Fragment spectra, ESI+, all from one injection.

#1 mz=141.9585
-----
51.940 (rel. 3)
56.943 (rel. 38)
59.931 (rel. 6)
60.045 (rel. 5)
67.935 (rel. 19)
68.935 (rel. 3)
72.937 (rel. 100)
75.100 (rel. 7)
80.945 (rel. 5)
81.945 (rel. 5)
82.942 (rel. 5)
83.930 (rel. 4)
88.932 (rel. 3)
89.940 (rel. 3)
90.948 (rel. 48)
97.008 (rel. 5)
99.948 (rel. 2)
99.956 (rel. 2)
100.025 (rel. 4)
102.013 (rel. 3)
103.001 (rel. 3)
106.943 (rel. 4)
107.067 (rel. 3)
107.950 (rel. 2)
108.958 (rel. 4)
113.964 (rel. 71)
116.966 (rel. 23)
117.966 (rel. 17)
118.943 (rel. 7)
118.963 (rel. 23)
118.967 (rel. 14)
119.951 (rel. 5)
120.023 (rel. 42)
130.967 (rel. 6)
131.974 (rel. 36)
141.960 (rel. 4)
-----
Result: Likely inorganic or metal-containing ion. Estimated probability 0.80. Eluted at 0.0 min.

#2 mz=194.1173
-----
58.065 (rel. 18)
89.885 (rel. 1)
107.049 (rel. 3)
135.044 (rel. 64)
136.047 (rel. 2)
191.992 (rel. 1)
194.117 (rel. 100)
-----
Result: [M]+ of C11H16NO2; a weak lead is (4-carboxyphenyl)methyl-trimethylazanium, C[N+](C)(C)Cc1ccc(C(=O)O)cc1 or something close to it. Estimated probability 0.52. Eluted at 0.0 min.
Ranked candidates for C11H16NO2 [M]+: (4-carboxyphenyl)methyl-trimethylazanium, C[N+](C)(C)Cc1ccc(C(=O)O)cc1: 0.35; (3-carboxyphenyl)methyl-trimethylazanium, C[N+](C)(C)Cc1cccc(C(=O)O)c1: 0.06; other: 0.59
Annotated peaks: 58.065: C3H8N+; 107.049: C7H7O+ (C4H9NO lost); 135.044: C8H7O2+ (C3H9N lost); 194.117: precursor

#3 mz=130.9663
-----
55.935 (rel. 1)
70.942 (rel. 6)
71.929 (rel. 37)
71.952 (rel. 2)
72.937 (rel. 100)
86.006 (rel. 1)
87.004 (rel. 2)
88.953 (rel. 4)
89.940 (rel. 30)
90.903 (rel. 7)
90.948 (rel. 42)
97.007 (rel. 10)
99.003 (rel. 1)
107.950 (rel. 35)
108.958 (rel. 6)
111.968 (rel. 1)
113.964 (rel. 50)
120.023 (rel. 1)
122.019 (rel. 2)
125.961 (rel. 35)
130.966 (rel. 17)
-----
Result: Likely inorganic or metal-containing ion. Estimated probability 0.80. Eluted at 0.1 min.

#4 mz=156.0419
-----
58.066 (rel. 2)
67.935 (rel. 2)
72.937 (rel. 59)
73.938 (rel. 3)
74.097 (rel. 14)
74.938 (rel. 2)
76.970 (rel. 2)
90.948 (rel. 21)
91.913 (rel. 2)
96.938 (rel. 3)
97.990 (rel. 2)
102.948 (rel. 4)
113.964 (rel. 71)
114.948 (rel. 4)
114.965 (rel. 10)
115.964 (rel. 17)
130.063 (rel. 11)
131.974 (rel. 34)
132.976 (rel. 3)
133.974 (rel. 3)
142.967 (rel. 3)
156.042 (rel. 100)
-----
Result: Likely inorganic or metal-containing ion. This scan alone may not settle the call. Estimated probability 0.78. Eluted at 0.1 min.

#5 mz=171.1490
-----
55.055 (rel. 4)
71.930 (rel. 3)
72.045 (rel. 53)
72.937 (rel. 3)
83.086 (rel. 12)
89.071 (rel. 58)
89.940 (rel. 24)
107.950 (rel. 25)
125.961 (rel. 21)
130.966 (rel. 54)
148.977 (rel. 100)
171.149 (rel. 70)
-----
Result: Tentative composition C9H19N2O+. Much of the strong signal is not assigned to this ion. Eluted at 0.1 min.

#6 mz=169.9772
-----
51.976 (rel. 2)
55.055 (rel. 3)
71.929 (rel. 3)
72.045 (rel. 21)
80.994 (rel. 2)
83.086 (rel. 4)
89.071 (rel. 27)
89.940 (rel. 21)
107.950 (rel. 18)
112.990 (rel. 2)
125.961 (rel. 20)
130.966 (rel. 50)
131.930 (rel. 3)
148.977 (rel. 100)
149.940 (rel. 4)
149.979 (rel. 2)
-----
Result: Likely inorganic or metal-containing ion. Estimated probability 0.80. Eluted at 0.1 min.

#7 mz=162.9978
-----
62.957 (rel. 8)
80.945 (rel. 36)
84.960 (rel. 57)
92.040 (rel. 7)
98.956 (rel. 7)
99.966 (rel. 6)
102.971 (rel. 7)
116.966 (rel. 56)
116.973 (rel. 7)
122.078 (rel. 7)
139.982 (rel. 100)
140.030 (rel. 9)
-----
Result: Likely inorganic or metal-containing ion. Estimated probability 0.80. Eluted at 0.1 min.

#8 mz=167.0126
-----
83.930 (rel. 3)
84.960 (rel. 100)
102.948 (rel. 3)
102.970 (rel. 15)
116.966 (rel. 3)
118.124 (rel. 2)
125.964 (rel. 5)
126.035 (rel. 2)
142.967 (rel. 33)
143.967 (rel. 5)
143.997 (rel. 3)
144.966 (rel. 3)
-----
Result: Likely inorganic or metal-containing ion. Estimated probability 0.80. Eluted at 0.1 min.

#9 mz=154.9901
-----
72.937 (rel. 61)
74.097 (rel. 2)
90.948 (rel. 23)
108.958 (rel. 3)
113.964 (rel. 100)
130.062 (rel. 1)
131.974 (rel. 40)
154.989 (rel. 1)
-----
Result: Likely inorganic or metal-containing ion. Estimated probability 0.80. Eluted at 0.1 min.

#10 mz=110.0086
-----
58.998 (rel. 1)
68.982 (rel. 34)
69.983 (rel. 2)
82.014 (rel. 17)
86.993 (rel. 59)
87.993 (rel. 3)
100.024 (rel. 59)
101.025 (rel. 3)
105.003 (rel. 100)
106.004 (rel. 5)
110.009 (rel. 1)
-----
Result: Reads as magnesium adduct ion (MgC3H4NO2+). Estimated probability 0.96. Eluted at 0.2 min.

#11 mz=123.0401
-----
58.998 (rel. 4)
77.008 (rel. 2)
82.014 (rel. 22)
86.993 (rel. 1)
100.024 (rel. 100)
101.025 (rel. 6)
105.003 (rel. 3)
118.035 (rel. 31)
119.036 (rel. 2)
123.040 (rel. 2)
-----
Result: Reads as magnesium adduct ion (MgC4H7N2O+). Estimated probability 0.89. Eluted at 0.2 min.

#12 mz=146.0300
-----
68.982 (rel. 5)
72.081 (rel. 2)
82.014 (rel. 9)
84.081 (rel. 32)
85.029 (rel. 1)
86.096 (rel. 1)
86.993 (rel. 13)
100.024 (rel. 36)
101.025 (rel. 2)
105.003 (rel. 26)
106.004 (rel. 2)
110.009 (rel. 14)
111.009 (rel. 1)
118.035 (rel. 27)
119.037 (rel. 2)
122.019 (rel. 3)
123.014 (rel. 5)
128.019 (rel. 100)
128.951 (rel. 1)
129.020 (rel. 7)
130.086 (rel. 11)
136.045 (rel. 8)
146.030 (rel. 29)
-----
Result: Reads as magnesium adduct ion (MgC3H8NO4+). Estimated probability 0.95. Eluted at 0.2 min.

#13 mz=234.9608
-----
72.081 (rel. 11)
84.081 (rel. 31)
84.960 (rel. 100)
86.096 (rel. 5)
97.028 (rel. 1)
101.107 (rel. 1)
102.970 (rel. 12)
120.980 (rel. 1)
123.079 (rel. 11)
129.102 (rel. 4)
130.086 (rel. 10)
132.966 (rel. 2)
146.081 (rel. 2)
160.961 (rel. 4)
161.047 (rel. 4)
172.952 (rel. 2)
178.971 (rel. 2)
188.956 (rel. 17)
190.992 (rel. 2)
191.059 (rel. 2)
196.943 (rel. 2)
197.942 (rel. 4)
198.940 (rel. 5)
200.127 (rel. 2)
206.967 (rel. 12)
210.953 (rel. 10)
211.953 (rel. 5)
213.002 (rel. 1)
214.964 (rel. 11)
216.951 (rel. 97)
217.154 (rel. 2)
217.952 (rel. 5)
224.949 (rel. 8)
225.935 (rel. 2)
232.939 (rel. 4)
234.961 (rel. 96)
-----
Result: Likely inorganic or metal-containing ion. This scan alone may not settle the call. Estimated probability 0.78. Eluted at 0.2 min.

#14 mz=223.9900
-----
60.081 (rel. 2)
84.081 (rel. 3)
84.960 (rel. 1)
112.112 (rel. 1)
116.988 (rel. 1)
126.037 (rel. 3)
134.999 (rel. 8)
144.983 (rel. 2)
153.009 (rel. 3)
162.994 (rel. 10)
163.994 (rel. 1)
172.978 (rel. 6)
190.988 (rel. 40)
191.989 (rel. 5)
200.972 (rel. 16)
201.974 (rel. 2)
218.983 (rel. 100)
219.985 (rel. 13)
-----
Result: Likely metal adduct ion. Estimated probability 0.58. Eluted at 0.2 min.

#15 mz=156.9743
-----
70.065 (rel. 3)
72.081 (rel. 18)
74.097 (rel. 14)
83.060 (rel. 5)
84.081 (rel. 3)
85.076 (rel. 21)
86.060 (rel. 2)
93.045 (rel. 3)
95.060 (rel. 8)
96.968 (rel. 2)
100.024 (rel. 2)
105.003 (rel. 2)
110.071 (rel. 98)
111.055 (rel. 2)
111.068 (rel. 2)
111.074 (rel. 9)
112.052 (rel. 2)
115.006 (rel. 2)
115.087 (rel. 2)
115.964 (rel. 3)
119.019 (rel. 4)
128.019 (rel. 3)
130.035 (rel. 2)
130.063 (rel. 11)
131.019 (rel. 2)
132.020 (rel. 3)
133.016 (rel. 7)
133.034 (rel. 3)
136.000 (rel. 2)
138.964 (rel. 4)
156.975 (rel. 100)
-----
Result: Tentative composition C3H2NaO6+. Possibly formed in the source. Eluted at 0.2 min.

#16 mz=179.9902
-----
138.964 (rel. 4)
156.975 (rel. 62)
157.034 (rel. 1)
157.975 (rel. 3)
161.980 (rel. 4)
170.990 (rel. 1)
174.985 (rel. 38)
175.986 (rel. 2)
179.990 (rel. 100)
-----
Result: Likely inorganic or metal-containing ion. Estimated probability 0.80. Eluted at 0.2 min.

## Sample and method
Organism or sample type: Mus musculus
MS platform: Q Exactive
Study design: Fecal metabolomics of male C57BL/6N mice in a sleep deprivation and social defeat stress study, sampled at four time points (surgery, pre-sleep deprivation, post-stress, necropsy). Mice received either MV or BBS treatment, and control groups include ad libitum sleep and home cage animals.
Time: post stress
Extract: methanol-water (1:1)
Latitude and longitude as deposited: 42.06 N, 87.67 W
Strain: C57BL/6N
Treatment: BBS (control)
Material: stool
Sleep: sleep deprivation
Method: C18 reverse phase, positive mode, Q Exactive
Title: ONR Primary - Stool
